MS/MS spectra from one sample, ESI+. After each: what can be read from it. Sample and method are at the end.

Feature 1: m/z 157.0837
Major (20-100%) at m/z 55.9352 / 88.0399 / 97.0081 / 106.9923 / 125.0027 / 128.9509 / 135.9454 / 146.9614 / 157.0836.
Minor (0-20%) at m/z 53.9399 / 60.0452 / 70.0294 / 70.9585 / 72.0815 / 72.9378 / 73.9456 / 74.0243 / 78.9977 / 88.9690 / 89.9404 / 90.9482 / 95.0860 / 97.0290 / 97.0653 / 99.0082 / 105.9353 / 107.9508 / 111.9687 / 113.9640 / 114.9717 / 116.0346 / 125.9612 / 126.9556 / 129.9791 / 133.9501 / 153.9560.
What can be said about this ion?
The ion is C6H14NaO3+. This ion alone may not settle the call. Some main peaks are unassigned, so the spectrum may be mixed. Observed at 0.7 min.

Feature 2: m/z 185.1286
Major (20-100%) at m/z 125.1075 [C7H13N2+ (loss of C2H4O2)] / 126.0915 [C7H12NO+ (loss of C2H5NO)].
Minor (0-20%) at m/z 55.9352 / 98.0605 [C5H8NO+ (loss of C4H9NO)] / 100.0761 [C5H10NO+ (loss of C4H7NO)] / 105.9352 / 127.0948 / 128.9510 / 143.1180 [C7H15N2O+ (loss of C2H2O)] / 163.9402 / 185.1285 [precursor].
What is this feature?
Tentatively N-[3-(2-oxopyrrolidin-1-yl)propyl]acetamide, CC(=O)NCCCN1CCCC1=O (C9H16N2O2, [M+H]+). (p = 0.50). Observed at 0.7 min.
Possible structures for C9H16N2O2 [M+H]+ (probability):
  N-[3-(2-oxopyrrolidin-1-yl)propyl]acetamide, CC(=O)NCCCN1CCCC1=O (0.50)
  something else (0.50)

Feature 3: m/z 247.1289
Major (20-100%) at m/z 86.0970 [C5H12N+] / 88.0399 [C3H6NO2+] / 132.1021 [C6H14NO2+] / 141.1023 [C7H13N2O+] / 166.0863 [C9H12NO2+ (loss of CH7NO3)] / 187.1077 [C8H15N2O3+ (loss of C2H4O2)] / 201.1234 [C9H17N2O3+ (loss of CH2O2)] / 212.0917 [C10H14NO4+ (loss of H2O + NH3)].
Minor (0-20%) at m/z 69.0707 [C5H9+] / 70.0296 / 85.0403 [C3H5N2O+] / 87.1004 / 89.0434 / 98.0242 / 110.0240 [C5H4NO2+] / 113.1076 [C6H13N2+] / 124.0396 / 124.0873 / 133.1053 / 138.0914 [C8H12NO+] / 142.1060 / 155.1182 / 156.1021 [C8H14NO2+ (loss of C2H5NO3)] / 167.0901 / 169.0977 / 178.0868 / 183.1130 [C9H15N2O2+ (loss of CH2O2 + H2O)] / 184.0971 [C9H14NO3+ (loss of CH5NO2)] / 202.1270 / 213.0958 / 224.9278 / 229.1183 [C10H17N2O4+ (loss of H2O)] / 247.1289 [precursor].
Best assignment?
C10H19N2O5+; most likely C10H18N2O5 as [M+H]+. No structure assigned. Likely class: Carboxylic acids and derivatives. (p = 0.98). Observed at 0.7 min.
Possible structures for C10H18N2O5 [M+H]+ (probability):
  aspartylleucine, CC(C)CC(NC(=O)C(N)CC(=O)O)C(=O)O (0.30)
  Asp-Ile, CCC(C)C(NC(=O)C(N)CC(=O)O)C(=O)O (0.23)
  something else (0.47)

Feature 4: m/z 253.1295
Major (20-100%) at m/z 70.0658 [C4H8N+] / 122.0967 [C8H12N+] / 166.0863 [C9H12NO2+ (loss of C2H5N3O)] / 253.1295 [precursor].
Minor (0-20%) at m/z 68.0502 [C4H6N+] / 72.0815 [C4H10N+] / 80.0500 [C5H6N+] / 90.9771 / 105.0453 [C6H5N2+] / 108.0448 [C6H6NO+] / 112.0874 [C5H10N3+] / 120.0809 [C8H10N+] / 123.0442 [C7H7O2+] / 123.0999 / 132.0810 [C9H10N+] / 139.1228 [C8H15N2+] / 145.0762 [C9H9N2+] / 147.0918 [C9H11N2+] / 150.0914 [C9H12NO+] / 164.1184 [C9H14N3+ (loss of C2H3NO3)] / 165.1021 [C9H13N2O+ (loss of C2H4N2O2)] / 181.1447 [C9H17N4+ (loss of C2O3)] / 182.1478 / 188.0230 / 190.0975 [C10H12N3O+ (loss of CH5NO2)] / 191.0815 [C10H11N2O2+ (loss of CH6N2O)] / 192.1132 [C10H14N3O+ (loss of CH3NO2)] / 193.0974 [C10H13N2O2+ (loss of CH4N2O)] / 194.0810 [C10H12NO3+ (loss of CH5N3)] / 194.1007 / 208.1077 [C10H14N3O2+ (loss of CH3NO)] / 211.9406 / 213.9228 / 225.1345 [C10H17N4O2+ (loss of CO)] / 235.1188 [C11H15N4O2+ (loss of H2O)] / 236.1027 [C11H14N3O3+ (loss of NH3)].
Annotation?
C11H17N4O3+; most likely C11H16N4O3 as [M+H]+. No structure assigned. (p = 0.72). Observed at 0.7 min.

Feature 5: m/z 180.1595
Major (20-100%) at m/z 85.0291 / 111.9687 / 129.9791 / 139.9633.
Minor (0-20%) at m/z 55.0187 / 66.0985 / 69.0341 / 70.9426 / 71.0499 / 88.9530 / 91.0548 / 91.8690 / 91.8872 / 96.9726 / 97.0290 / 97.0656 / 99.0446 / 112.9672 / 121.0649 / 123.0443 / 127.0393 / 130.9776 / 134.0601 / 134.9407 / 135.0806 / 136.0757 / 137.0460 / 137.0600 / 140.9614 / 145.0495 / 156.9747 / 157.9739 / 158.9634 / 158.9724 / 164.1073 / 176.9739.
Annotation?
Likely inorganic or metal-containing ion. A better scan would help confirm this. (p = 0.78). Observed at 0.7 min.

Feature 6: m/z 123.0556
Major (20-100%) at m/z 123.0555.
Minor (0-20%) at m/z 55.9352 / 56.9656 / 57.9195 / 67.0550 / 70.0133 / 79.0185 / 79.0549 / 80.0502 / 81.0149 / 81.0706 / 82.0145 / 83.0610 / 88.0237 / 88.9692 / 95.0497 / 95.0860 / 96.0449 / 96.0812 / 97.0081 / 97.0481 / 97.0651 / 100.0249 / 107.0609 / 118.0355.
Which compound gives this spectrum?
Likely Nicotinamide, NC(=O)c1cccnc1 (C6H6N2O, [M+H]+). Observed at 0.7 min.

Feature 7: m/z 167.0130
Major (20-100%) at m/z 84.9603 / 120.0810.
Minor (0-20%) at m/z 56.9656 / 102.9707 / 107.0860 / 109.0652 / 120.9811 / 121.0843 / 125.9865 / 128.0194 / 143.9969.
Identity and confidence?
Reads as calcium adduct ion (CaC5H7N2O2+). (p = 0.86). Observed at 0.6 min.

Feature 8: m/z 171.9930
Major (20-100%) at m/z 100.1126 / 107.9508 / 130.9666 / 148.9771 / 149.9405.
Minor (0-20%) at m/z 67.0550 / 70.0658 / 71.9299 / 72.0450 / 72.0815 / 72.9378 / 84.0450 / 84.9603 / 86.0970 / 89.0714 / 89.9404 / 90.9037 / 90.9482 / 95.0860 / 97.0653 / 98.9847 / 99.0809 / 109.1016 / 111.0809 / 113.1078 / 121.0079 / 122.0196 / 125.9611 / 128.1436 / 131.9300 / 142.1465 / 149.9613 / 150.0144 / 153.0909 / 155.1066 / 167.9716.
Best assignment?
Likely inorganic or metal-containing ion. (p = 0.80). Observed at 0.7 min.

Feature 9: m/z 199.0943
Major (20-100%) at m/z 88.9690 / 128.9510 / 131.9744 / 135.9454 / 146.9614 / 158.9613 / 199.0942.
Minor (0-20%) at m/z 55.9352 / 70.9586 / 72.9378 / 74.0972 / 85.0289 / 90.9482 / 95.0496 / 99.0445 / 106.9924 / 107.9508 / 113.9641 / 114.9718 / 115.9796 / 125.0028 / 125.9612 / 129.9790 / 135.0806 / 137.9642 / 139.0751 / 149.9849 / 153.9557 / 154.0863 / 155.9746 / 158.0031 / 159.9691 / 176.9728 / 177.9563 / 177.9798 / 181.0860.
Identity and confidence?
The ion is C8H16NaO4+. This ion alone may not settle the call. Some main peaks are unassigned, so the spectrum may be mixed. Observed at 0.7 min.

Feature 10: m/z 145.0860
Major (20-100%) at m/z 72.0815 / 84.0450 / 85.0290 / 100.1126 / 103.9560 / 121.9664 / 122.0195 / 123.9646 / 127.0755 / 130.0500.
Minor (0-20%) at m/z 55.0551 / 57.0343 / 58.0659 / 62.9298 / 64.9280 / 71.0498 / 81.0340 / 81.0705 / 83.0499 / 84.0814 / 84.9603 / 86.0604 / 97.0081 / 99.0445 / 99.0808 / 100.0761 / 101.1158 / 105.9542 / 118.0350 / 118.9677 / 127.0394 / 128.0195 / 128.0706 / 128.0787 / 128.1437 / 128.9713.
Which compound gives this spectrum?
C7H13O3+; most likely C7H12O3 as [M+H]+. No structure assigned. Some main peaks are unassigned, so the spectrum may be mixed. Observed at 0.7 min.

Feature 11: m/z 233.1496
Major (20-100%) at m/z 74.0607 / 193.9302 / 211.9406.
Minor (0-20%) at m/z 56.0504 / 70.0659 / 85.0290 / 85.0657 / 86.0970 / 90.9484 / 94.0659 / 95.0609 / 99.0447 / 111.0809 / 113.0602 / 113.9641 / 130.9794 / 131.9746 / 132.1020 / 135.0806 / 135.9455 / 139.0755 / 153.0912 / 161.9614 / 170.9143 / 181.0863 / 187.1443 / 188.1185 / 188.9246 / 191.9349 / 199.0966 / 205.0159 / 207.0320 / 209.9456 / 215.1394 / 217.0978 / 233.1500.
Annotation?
The ion is C10H21N2O4+. A better scan would help confirm this. Some main peaks are unassigned, so the spectrum may be mixed. Observed at 0.7 min.

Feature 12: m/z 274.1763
Major (20-100%) at m/z 70.0658 [C4H8N+] / 113.0713 [C5H9N2O+] / 211.1442 [C11H19N2O2+ (loss of CH5NO2)] / 257.1496 [C12H21N2O4+ (loss of NH3)].
Minor (0-20%) at m/z 84.0451 / 86.0606 [C4H8NO+] / 96.0450 / 115.0871 [C5H11N2O+] / 116.1073 / 126.0915 [C7H12NO+] / 142.0863 / 159.0765 / 168.1383 [C10H18NO+] / 211.9168 / 212.1484 / 213.1597 [C11H21N2O2+ (loss of CH3NO2)] / 214.1441 / 220.0371 / 229.9277 / 230.1025 / 231.1703 / 239.1389 [C12H19N2O3+ (loss of H2O + NH3)] / 240.1229 / 240.1420 / 258.1530 / 274.1761 [precursor].
Annotation?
C12H24N3O4+; most likely C12H23N3O4 as [M+H]+. No structure assigned. (p = 0.77). Observed at 0.7 min.
Possible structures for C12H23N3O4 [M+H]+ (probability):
  Citrulline-C6:0, CCCCCC(=O)NC(CCCNC(N)=O)C(=O)O (in silico) (0.17)
  something else (0.83)

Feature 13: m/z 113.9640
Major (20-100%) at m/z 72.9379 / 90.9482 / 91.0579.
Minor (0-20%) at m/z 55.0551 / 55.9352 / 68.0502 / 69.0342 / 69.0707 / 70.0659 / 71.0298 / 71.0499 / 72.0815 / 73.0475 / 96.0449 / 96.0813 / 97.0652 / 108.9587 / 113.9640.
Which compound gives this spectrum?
Reads as iron adduct ion (FeC2H4NO+). (p = 0.97). Observed at 0.6 min.

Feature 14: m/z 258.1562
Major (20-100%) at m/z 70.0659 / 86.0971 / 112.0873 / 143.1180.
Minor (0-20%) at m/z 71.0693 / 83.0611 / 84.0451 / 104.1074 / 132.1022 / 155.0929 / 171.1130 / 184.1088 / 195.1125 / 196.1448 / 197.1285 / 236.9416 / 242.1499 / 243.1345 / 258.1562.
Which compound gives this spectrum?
Low-mass fragments fit 171.1130 C8H15N2O2+, 155.0929 C6H11N4O+, 143.1180 C7H15N2O+, 112.0873 C5H10N3+, 104.1074 C5H14NO+. No formula scored well. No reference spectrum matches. Observed at 0.6 min.

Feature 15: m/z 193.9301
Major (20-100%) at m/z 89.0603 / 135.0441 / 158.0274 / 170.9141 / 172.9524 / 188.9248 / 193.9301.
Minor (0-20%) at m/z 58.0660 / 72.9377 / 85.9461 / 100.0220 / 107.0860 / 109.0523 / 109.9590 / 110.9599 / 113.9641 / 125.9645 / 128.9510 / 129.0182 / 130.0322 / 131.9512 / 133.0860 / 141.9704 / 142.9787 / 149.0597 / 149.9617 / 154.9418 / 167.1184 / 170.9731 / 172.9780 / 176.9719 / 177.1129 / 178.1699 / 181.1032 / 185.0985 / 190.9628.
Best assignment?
Likely inorganic or metal-containing ion. (p = 0.80). Observed at 0.6 min.

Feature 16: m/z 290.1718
Major (20-100%) at m/z 70.0659 [C4H8N+] / 85.0291 [C4H5O2+] / 86.0970 [C5H12N+] / 116.0710 [C5H10NO2+] / 129.0548 [C6H9O3+] / 173.1286 [C8H17N2O2+] / 177.0872 [C6H13N2O4+] / 201.1234 [C9H17N2O3+ (loss of C3H7NO2)] / 231.0864 / 250.8804 / 268.8913.
Minor (0-20%) at m/z 60.0452 [C2H6NO+] / 60.0815 [C3H10N+] / 61.0405 / 69.0706 [C5H9+] / 74.0971 [C4H12N+] / 86.0322 / 88.0398 [C3H6NO2+] / 91.8877 / 93.1133 / 101.0601 [C5H9O2+] / 109.0651 [C7H9O+] / 113.0713 [C5H9N2O+] / 115.0871 [C5H11N2O+] / 128.1073 [C7H14NO+] / 134.0456 [C4H8NO4+] / 159.0278 / 159.0767 [C6H11N2O3+] / 169.0857 [C9H13O3+] / 174.1320 / 175.1192 / 231.0967 / 246.0425 / 266.8953 / 267.8827 / 273.7922.
Best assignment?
C12H24N3O5+; most likely C12H23N3O5 as [M+H]+. No structure assigned. (p = 0.88). Observed at 0.6 min.

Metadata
Sample origin: Homo sapiens
MS platform: Q Exactive
Study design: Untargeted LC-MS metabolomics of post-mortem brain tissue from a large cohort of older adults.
Run details: material: brain tissue
Title: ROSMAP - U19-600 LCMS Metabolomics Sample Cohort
Tags: brain
